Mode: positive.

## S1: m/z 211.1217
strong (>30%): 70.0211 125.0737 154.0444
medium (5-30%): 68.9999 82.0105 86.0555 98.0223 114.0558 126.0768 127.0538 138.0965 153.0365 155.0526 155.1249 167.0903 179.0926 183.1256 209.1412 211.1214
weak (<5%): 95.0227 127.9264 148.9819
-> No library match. Formula: undetermined. Mass differences fit CO to 183.1256. By mass alone: 127.0538 C10H7+, 114.0558 C5H8NO2+. Retention time: 4.0 min.

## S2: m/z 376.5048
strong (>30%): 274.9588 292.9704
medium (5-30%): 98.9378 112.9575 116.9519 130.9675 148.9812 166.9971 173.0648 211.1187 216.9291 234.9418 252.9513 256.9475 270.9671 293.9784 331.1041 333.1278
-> Likely inorganic or metal-containing ion. Retention time: 2.3 min.

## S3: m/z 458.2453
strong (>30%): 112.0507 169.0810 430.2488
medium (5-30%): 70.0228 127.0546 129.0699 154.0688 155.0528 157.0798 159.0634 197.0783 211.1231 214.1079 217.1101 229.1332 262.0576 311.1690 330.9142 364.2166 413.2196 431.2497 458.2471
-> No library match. Formula: undetermined. Mass differences fit CO to 430.2488. By mass alone: 129.0699 C10H9+, 127.0546 C10H7+. Retention time: 3.0 min.

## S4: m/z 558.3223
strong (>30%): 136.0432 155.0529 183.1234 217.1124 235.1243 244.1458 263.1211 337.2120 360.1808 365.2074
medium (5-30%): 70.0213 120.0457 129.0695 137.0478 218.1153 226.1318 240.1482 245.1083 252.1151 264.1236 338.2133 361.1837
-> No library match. Formula: undetermined. By mass alone: 129.0695 C10H9+. Retention time: 3.1 min.

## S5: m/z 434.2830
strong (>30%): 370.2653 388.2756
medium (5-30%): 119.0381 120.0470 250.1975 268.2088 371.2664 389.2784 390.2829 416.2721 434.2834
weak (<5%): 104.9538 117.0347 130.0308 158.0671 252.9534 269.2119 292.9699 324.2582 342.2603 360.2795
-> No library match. Formula: undetermined. Mass differences fit CH2O2 to 388.2756, CH2O2 + H2O to 370.2653. Retention time: 4.1 min.

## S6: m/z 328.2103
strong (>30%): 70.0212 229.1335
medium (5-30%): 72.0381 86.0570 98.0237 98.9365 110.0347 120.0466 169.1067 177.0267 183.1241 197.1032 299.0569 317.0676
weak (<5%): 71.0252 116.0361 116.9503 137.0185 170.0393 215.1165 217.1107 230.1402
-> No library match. Formula: undetermined. By mass alone: 110.0347 C4H4N3O+, 98.0237 C4H4NO2+. Retention time: 2.5 min.

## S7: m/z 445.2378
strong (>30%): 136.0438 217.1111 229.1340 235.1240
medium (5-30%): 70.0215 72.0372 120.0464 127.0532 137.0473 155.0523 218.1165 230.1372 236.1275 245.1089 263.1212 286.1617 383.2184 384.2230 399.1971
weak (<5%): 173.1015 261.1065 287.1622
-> Reads as magnesium adduct ion (MgC17H38N2O8Na+). Retention time: 3.4 min.

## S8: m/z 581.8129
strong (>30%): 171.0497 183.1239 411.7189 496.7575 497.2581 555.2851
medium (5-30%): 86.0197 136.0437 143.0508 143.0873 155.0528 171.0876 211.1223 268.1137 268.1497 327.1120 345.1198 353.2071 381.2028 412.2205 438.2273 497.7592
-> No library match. Formula: undetermined. By mass alone: 171.0876 C6H11N4O2+. Retention time: 2.6 min.

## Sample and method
Species: Paenibacillus
Acquired on: impact HD
Sample metadata: medium: BHI; material: bacterial culture extract; time: 96 h
Title: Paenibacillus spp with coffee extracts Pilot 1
